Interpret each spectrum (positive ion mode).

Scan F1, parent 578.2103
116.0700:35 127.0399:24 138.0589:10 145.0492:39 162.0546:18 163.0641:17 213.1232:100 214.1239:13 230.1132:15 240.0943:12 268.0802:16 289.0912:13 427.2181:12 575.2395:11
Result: Low-mass fragments fit 116.0700 C5H10NO2+. Formula: undetermined. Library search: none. Retention 162 s.

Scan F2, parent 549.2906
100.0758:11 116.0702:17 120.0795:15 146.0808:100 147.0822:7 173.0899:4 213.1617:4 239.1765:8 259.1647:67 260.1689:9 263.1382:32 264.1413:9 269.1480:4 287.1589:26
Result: Tentative composition C27H41N4O8+. Retention 225 s.
Fragment ions: m/z 100.0758 C5H10NO+; m/z 116.0702 C5H10NO2+; m/z 120.0795 C8H10N+; m/z 146.0808 C6H12NO3+; m/z 259.1647 C12H23N2O4+; m/z 263.1382 C14H19N2O3+; m/z 287.1589 C13H23N2O5+

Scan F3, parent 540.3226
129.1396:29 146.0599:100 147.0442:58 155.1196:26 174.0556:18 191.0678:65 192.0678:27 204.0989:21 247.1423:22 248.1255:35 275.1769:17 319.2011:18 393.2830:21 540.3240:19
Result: Ion C30H43N4O5+, likely [M+H]+ of C30H42N4O5; structure open. What was isolated is the M+1 isotope of that ion. Retention 233 s.

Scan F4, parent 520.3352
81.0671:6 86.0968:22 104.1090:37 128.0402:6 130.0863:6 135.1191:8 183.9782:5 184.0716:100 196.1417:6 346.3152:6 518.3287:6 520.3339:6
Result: Tentative composition C26H51NO7P+. A better scan would help confirm this. Retention 448 s.
Fragment ions: m/z 86.0968 C5H12N+; m/z 130.0863 C6H12NO2+; m/z 184.0716 C5H15NO4P+

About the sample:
Organism: Mus musculus
Mass spectrometer: maXis
Preparation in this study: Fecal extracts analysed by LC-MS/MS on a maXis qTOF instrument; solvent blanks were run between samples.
Time: 24 hours
Method: maXis qTOF, LC-MS/MS
Treatment: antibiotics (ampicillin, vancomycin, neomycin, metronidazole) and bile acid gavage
Material: feces
Dataset: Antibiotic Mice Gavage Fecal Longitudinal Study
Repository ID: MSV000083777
